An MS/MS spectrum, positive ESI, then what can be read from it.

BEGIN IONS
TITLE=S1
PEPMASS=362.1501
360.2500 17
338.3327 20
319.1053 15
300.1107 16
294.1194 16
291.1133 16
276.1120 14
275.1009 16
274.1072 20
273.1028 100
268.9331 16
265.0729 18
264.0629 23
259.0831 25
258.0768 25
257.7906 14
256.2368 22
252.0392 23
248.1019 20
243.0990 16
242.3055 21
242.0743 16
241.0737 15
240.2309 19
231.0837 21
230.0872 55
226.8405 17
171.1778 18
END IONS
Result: Best ion formula, uncertain: C21H20N3O3+. tR 292 s.
Ranked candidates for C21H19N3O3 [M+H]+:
- COc1cccc(-c2nc(C(=O)NCCO)cc3c2[nH]c2ccccc23)c1 (37%)
- COc1ccc(-c2nc(C(=O)NCCO)cc3c2[nH]c2ccccc23)cc1 (10%)
- not listed (53%)
Peak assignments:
- 231.0837 = C17H11O+
- 248.1019 = C12H14N3O3+
- 273.1028 = C18H13N2O+ loss of C3H7NO2
- 276.1120 = C17H14N3O+ loss of C4H6O2
- 291.1133 = C18H15N2O2+ loss of C3H5NO
- 300.1107 = C19H14N3O+ loss of C2H6O2
- 319.1053 = C19H15N2O3+ loss of C2H5N

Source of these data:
MS platform: maXis
Run type: standard
Material: natural product library compound MLS001049035
Method: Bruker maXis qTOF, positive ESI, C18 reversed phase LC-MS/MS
Project: NIH Natural Products Library
Accession: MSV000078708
